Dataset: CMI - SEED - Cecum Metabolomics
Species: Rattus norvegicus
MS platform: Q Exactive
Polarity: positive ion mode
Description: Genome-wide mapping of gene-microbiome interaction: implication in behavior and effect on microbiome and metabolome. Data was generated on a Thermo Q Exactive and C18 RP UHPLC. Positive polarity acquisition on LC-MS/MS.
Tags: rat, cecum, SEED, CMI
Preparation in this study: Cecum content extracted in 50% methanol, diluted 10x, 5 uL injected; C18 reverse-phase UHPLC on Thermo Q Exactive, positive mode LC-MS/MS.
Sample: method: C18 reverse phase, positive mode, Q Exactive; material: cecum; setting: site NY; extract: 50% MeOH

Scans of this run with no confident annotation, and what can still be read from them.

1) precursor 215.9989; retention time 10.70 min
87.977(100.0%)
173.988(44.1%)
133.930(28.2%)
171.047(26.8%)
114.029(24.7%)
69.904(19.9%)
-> Likely inorganic or metal-containing ion.

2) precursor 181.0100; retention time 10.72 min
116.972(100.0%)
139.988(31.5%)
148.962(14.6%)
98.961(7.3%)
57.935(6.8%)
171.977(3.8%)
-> Likely inorganic or metal-containing ion.

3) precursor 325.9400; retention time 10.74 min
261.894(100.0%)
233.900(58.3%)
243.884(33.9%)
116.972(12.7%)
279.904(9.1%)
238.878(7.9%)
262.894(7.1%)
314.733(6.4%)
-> Likely inorganic or metal-containing ion.

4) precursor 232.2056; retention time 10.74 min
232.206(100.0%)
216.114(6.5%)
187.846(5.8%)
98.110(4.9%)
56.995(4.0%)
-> Ion formula probably C16H26N+. This scan alone may not settle the call.

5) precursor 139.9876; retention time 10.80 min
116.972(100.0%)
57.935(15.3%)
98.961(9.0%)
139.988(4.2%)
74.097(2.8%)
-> Likely inorganic or metal-containing ion.

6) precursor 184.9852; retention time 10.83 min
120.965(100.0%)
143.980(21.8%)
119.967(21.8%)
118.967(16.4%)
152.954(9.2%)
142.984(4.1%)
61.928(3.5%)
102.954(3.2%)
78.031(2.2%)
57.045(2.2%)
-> Likely inorganic or metal-containing ion.

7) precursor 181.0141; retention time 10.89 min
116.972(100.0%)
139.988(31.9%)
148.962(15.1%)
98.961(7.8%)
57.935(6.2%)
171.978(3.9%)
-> Likely inorganic or metal-containing ion.

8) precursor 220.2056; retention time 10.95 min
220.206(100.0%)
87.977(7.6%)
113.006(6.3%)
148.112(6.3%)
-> Ion formula probably C15H26N+.

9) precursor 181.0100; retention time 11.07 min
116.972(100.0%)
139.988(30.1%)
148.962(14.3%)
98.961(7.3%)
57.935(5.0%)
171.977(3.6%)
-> Likely inorganic or metal-containing ion.

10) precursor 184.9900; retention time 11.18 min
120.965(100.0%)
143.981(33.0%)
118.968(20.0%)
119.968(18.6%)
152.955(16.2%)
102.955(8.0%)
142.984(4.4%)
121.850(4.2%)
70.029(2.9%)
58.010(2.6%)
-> Likely inorganic or metal-containing ion.

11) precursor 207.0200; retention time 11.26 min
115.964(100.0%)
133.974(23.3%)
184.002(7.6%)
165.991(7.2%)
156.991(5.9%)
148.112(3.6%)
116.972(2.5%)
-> Likely inorganic or metal-containing ion. This scan alone may not settle the call.

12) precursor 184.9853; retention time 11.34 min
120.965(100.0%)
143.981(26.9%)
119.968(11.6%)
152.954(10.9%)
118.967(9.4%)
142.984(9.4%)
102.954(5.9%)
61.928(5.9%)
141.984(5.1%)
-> Likely inorganic or metal-containing ion.

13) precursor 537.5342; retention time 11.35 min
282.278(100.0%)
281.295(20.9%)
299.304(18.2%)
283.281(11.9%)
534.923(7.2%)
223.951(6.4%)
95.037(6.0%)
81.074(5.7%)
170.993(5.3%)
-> Tentatively N-[2-(hexadecanoylamino)ethyl]hexadecanamide, CCCCCCCCCCCCCCCC(=O)NCCNC(=O)CCCCCCCCCCCCCCC or a related isomer (C34H68N2O2, [M+H]+). Likely class: Fatty Acyls.
Annotated peaks: m/z 299.304 C18H39N2O+; m/z 282.278 C18H36NO+; m/z 281.295 C18H37N2+
Ranked candidates for C34H68N2O2 [M+H]+: 67% N-[2-(hexadecanoylamino)ethyl]hexadecanamide, CCCCCCCCCCCCCCCC(=O)NCCNC(=O)CCCCCCCCCCCCCCC; 33% something else

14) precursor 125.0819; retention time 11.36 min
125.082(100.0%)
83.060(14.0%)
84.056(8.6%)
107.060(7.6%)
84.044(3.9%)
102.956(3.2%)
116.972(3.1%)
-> Ion formula probably C5H9N4+.
Annotated peaks: m/z 125.082 C5H9N4+ (precursor); m/z 84.056 C3H6N3+ (loss of C2H3N); m/z 83.060 C4H7N2+ (loss of CH2N2)

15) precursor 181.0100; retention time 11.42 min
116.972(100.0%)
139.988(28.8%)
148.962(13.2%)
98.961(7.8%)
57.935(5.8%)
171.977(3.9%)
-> Likely inorganic or metal-containing ion.

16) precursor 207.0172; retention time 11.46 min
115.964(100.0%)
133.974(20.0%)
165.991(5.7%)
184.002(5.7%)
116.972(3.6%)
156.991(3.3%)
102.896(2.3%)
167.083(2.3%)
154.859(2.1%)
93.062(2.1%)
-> Likely inorganic or metal-containing ion.

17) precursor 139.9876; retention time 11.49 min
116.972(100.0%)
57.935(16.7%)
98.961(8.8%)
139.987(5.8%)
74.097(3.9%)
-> Likely inorganic or metal-containing ion.

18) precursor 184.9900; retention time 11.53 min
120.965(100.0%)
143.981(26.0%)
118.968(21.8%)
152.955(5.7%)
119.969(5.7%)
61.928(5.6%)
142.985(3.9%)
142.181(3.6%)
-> Likely inorganic or metal-containing ion.

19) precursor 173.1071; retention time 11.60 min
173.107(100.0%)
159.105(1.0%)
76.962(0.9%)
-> Ion formula probably C11H13N2+. This scan alone may not settle the call.

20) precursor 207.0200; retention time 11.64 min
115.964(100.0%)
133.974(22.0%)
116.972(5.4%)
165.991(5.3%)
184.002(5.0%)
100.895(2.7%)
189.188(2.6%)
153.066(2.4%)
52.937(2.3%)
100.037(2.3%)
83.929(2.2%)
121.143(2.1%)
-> Likely inorganic or metal-containing ion. This scan alone may not settle the call.

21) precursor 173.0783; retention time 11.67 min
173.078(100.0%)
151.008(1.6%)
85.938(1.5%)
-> Likely inorganic or metal-containing ion. This scan alone may not settle the call.

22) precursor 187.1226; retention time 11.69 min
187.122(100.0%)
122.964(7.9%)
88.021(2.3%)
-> Ion formula probably C12H15N2+. This scan alone may not settle the call.

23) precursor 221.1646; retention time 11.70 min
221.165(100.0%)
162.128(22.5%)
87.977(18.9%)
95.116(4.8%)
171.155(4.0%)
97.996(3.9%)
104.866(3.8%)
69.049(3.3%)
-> Ion formula probably C13H21N2O+.

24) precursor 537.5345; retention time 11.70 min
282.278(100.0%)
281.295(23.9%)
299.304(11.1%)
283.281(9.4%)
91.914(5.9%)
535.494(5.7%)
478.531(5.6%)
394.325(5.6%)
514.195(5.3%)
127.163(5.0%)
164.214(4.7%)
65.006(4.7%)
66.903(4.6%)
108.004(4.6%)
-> Likely formula C34H68N2O2 ([M+H]+, ion C34H69N2O2+). This scan alone may not settle the call.
Annotated peaks: m/z 299.304 C18H39N2O+; m/z 282.278 C18H36NO+; m/z 281.295 C18H37N2+
Ranked candidates for C34H68N2O2 [M+H]+: 26% N-[2-(hexadecanoylamino)ethyl]hexadecanamide, CCCCCCCCCCCCCCCC(=O)NCCNC(=O)CCCCCCCCCCCCCCC; 4% 2-hexyl-N-[2-(2-hexyldecanoylamino)ethyl]decanamide, CCCCCCCCC(CCCCCC)C(=O)NCCNC(=O)C(CCCCCC)CCCCCCCC; 3% N-(1-amino-3-hydroxyoctadec-4-en-2-yl)hexadecanamide, CCCCCCCCCCCCCC=CC(O)C(CN)NC(=O)CCCCCCCCCCCCCCC; 67% something else

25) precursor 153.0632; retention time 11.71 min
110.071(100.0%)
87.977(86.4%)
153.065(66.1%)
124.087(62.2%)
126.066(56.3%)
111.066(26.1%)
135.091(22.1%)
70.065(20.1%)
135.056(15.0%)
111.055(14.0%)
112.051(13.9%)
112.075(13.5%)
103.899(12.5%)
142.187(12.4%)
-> Fragments with one fitting formula: 112.051 C4H6N3O+, 111.066 C4H7N4+, 111.055 C5H7N2O+, 70.065 C4H8N+. No confident formula. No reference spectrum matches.

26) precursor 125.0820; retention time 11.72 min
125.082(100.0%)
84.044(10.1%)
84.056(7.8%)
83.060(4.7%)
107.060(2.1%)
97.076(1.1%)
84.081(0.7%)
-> The ion is C5H9N4+.

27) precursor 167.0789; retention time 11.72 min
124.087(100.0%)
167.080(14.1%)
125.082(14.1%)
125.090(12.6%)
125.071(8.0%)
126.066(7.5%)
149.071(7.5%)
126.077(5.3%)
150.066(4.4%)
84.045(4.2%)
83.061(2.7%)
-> Fragments with one fitting formula: 126.066 C5H8N3O+, 125.082 C5H9N4+, 125.071 C6H9N2O+. No confident formula. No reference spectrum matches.

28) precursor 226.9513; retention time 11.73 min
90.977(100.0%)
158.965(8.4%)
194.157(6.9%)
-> Probably not a sample metabolite as such: salt cluster ion, C3HO4F3Na3+. This scan alone may not settle the call.

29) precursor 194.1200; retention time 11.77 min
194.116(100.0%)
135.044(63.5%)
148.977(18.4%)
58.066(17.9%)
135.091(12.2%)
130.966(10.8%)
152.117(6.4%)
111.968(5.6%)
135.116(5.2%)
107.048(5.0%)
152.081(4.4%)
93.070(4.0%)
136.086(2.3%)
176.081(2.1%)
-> Fragments with one fitting formula: 58.066 C3H8N+. No confident formula. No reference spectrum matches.
